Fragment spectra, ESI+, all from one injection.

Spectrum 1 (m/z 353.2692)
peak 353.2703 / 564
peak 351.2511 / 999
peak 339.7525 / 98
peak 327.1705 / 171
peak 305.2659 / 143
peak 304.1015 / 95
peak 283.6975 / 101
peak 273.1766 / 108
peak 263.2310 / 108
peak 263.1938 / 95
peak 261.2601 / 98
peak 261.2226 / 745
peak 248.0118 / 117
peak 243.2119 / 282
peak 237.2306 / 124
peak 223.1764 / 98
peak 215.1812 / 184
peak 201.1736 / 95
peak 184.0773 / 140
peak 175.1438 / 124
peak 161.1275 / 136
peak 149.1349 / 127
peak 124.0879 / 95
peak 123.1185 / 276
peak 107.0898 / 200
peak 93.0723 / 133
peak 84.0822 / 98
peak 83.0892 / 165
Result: Tentative composition C21H37O4+. Observed at 8.7 min.

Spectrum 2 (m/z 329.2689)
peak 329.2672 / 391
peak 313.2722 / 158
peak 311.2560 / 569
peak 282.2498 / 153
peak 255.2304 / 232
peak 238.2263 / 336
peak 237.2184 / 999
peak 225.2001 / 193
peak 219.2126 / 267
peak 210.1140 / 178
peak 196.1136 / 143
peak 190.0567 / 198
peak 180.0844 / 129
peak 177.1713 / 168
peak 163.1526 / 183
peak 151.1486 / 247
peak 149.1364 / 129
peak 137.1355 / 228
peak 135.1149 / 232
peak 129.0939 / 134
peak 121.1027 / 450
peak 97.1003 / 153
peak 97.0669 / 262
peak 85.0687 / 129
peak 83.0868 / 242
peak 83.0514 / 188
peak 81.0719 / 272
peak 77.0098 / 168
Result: Composition C19H37O4+; not identified further. Much of the strong signal is not assigned to this ion. Observed at 8.7 min.

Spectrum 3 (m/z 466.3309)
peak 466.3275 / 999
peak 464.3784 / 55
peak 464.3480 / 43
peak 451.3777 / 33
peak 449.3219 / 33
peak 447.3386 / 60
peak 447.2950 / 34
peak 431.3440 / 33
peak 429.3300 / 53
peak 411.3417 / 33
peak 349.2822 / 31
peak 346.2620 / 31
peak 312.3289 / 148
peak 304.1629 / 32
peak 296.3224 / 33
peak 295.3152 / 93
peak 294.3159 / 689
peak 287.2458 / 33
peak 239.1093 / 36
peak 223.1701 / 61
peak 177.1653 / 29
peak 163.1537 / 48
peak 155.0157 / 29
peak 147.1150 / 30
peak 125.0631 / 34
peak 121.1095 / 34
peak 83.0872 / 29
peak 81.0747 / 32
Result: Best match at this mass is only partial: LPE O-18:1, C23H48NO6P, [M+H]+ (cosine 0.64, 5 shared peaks). Tentative formulas, best first: C30H44NO3+ 0.20; C23H49NO6P+ 0.11. Observed at 8.7 min.

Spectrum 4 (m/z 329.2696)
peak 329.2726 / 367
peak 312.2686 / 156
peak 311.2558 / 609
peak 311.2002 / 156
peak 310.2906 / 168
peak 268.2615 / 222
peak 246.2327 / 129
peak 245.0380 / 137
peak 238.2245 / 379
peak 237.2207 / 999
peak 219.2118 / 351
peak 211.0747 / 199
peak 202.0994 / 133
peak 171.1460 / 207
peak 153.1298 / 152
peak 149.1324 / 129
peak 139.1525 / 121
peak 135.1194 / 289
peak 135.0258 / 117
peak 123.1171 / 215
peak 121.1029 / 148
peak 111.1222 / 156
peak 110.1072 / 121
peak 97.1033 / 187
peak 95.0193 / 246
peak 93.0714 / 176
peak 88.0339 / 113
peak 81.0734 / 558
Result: Composition C19H37O4+; not identified further. Much of the strong signal is not assigned to this ion. Observed at 8.8 min.

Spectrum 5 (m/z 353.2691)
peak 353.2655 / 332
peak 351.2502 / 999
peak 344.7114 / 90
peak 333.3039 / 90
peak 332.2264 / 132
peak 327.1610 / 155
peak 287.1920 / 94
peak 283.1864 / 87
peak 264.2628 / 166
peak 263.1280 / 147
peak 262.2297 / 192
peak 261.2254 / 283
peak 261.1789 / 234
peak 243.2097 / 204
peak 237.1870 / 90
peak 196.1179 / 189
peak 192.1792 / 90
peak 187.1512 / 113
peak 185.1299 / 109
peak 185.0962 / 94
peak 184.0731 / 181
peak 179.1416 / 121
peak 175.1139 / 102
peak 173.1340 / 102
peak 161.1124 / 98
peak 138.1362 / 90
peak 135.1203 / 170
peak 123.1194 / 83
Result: Composition C21H37O4+; not identified further. A better scan would help confirm this. Observed at 8.8 min.

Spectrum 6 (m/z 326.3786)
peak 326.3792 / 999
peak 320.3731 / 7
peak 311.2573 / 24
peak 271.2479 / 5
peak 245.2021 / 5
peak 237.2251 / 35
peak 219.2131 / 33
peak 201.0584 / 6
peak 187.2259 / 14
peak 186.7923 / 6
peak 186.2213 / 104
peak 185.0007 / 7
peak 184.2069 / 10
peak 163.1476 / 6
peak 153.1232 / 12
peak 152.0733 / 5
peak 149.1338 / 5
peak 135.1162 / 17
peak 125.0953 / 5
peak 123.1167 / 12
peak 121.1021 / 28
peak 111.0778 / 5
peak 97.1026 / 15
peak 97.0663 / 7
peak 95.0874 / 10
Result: Composition C22H48N+; not identified further. A better scan would help confirm this. Observed at 8.8 min.

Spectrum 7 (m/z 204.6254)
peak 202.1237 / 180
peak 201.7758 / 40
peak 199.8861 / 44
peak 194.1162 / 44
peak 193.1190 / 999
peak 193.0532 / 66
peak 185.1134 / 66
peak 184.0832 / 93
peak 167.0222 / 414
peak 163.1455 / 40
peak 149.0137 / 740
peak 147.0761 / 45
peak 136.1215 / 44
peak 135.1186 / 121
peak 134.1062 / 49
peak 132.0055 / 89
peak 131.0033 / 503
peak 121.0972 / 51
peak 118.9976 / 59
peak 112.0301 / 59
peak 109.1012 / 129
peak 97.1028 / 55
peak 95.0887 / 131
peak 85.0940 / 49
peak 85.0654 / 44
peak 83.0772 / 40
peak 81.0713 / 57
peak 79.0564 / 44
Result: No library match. No confident formula. Observed at 8.8 min.

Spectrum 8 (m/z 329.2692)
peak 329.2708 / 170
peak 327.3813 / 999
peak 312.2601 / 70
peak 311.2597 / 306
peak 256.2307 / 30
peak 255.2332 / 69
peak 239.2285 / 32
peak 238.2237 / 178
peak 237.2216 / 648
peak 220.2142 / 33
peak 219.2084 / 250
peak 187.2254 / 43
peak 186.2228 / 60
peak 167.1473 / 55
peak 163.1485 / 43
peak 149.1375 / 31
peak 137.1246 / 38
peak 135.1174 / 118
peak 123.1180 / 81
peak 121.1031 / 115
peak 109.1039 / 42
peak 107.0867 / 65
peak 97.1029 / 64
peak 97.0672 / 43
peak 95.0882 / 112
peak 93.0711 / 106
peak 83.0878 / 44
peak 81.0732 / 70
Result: Composition C19H37O4+; not identified further. A better scan would help confirm this. Much of the strong signal is not assigned to this ion. Observed at 8.9 min.

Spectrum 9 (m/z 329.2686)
peak 329.2692 / 85 <C19H37O4+ precursor>
peak 327.3801 / 999
peak 326.3802 / 61
peak 312.2612 / 64
peak 311.2603 / 274 <C19H35O3+ (loss of H2O)>
peak 255.2273 / 77
peak 238.2248 / 117
peak 237.2213 / 336 <C16H29O+ (loss of C3H8O3)>
peak 220.2134 / 105
peak 219.2117 / 234 <C16H27+>
peak 186.2226 / 67
peak 185.2091 / 50
peak 163.1475 / 43
peak 149.1327 / 112 <C11H17+>
peak 137.1323 / 129 <C10H17+>
peak 135.1181 / 222 <C10H15+>
peak 125.1353 / 47
peak 123.1169 / 170 <C9H15+>
peak 121.1013 / 217 <C9H13+>
peak 111.1155 / 66
peak 109.1007 / 58 <C8H13+>
peak 107.0862 / 81 <C8H11+>
peak 97.0665 / 74
peak 95.0882 / 60
peak 93.0741 / 57
peak 84.0918 / 58
peak 83.0878 / 162
peak 81.0727 / 161
Result: Composition C19H37O4+; not identified further. A better scan would help confirm this. Observed at 8.9 min.

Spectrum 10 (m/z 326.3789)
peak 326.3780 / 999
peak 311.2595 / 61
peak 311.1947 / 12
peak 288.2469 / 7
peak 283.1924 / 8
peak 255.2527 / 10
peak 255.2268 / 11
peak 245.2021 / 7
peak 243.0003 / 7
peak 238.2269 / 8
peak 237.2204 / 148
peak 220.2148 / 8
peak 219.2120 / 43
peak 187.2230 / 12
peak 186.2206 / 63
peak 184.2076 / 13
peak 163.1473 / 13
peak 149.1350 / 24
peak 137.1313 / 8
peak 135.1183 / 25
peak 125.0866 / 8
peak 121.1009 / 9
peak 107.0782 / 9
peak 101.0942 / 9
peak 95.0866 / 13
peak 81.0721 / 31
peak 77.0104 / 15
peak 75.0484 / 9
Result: Composition C22H48N+; not identified further. A better scan would help confirm this. Observed at 8.9 min.

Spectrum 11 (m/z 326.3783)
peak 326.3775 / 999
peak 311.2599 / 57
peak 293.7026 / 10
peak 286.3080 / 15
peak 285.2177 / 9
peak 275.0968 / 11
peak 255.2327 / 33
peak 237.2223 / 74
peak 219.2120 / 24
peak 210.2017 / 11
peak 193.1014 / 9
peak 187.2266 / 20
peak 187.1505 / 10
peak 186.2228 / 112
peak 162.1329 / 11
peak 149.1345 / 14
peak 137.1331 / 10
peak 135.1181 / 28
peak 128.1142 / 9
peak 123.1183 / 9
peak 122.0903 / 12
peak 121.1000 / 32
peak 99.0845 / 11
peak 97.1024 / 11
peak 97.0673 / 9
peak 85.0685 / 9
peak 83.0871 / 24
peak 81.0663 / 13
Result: [M]+ of C22H48N; a weak lead is Didecyl-dimethylammonium, CCCCCCCCCC[N+](C)(C)CCCCCCCCCC or something close to it. Observed at 8.9 min.

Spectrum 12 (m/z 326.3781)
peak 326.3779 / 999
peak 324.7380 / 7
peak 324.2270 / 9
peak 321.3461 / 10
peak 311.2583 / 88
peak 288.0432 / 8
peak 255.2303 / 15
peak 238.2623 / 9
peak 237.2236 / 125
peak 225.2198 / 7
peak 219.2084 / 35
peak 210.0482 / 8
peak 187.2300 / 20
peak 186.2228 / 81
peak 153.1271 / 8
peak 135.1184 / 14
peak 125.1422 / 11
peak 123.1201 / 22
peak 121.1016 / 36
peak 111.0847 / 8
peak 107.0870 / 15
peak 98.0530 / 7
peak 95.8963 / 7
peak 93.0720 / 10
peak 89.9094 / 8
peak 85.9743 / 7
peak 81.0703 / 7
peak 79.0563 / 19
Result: Composition C22H48N+; not identified further. A better scan would help confirm this. Observed at 8.9 min.

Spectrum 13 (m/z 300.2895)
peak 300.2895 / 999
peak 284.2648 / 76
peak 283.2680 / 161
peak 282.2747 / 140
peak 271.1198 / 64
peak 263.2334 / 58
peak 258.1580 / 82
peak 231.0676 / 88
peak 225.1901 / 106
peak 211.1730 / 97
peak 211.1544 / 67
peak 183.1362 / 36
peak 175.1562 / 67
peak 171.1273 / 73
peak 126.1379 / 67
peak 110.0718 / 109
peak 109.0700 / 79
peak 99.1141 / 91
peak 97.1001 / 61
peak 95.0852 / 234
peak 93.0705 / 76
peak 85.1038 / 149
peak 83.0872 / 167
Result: Composition C18H38NO2+; not identified further. Observed at 9.0 min.

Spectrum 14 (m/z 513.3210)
peak 513.3226 / 68 <C24H50O9P+ precursor>
peak 511.3431 / 38
peak 497.3214 / 27
peak 495.3177 / 42
peak 494.3707 / 25
peak 493.3814 / 26
peak 477.2944 / 61
peak 475.3645 / 26
peak 421.2703 / 33
peak 368.7589 / 27
peak 363.2705 / 24
peak 349.2472 / 54
peak 348.7485 / 175
peak 348.2410 / 371
peak 343.3154 / 26
peak 342.3101 / 200
peak 341.3059 / 999 <C21H41O3+>
peak 329.2006 / 38
peak 311.1920 / 86
peak 247.0581 / 43 <C6H16O8P+>
peak 244.1804 / 25
peak 230.1404 / 60
peak 173.0233 / 55
peak 165.1257 / 25
peak 155.0142 / 49
peak 142.0250 / 42
peak 131.0040 / 58
peak 97.1040 / 37
Result: A weak lead: LPG 18:0, C24H49O9P, [M+H]+. A better scan would help confirm this. Observed at 9.0 min.

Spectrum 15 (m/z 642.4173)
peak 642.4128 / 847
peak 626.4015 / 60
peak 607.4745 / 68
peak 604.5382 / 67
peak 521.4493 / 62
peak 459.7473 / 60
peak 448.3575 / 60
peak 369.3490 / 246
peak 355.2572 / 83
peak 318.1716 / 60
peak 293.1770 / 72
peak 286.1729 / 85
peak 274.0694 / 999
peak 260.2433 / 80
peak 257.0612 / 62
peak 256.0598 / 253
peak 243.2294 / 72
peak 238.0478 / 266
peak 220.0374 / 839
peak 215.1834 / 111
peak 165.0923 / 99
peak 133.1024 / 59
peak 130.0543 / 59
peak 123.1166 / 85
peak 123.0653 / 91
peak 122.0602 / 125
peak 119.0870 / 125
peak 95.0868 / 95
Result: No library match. No confident formula. Low-mass fragments fit 133.1024 C10H13+, 123.1166 C9H15+, 119.0870 C9H11+, 95.0868 C7H11+. Observed at 9.0 min.

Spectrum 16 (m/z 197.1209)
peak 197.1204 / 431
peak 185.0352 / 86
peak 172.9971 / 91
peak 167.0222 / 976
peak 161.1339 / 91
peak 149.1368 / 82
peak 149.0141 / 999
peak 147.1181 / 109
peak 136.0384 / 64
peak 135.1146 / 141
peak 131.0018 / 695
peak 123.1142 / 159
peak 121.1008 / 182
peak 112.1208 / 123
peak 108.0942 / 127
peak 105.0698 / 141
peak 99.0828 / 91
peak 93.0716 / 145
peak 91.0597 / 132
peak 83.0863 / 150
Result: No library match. No confident formula. Low-mass fragments fit 121.1008 C9H13+. Observed at 9.1 min.

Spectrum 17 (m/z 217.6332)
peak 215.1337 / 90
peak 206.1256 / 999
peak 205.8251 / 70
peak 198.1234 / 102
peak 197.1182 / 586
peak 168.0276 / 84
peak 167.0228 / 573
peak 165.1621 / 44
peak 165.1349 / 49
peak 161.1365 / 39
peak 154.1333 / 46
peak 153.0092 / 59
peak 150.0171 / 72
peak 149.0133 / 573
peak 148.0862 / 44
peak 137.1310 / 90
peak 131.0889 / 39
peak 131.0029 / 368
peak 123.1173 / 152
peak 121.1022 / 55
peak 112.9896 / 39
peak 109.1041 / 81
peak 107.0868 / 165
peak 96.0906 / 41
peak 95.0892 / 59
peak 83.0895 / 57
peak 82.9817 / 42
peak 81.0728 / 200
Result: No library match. No confident formula. Observed at 9.1 min.

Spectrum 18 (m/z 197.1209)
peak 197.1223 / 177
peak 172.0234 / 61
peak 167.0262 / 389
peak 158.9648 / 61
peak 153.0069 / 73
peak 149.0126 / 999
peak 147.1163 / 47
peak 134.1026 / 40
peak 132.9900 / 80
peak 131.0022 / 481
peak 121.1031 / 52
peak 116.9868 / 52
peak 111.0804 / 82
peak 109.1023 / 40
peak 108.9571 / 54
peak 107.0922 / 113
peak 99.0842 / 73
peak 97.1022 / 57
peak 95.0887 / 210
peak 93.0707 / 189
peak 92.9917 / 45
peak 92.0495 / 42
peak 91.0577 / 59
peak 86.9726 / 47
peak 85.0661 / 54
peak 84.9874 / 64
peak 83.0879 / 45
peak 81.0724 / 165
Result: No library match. No confident formula. Observed at 9.1 min.

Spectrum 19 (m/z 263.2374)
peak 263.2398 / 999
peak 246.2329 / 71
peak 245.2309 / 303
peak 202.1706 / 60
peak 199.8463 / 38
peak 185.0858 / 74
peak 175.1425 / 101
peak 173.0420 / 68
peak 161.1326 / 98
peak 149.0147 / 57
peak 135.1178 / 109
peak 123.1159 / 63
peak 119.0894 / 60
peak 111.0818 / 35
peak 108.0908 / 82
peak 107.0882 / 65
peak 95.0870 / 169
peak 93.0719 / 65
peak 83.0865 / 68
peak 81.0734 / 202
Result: Composition C18H31O+; not identified further. Possibly formed in the source. Observed at 9.1 min.

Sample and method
Organism or sample type: Mus musculus
Instrument: maXis
Strain: C57Bl/6
Treatment: high-fat diet
Genotype: Cd8a knockout
Antibiotics: none
Material: feces
Health: Colon, NASH, obese, CD8KO
Extract: ethanol-water (9:1)
Time: 11 months
Method: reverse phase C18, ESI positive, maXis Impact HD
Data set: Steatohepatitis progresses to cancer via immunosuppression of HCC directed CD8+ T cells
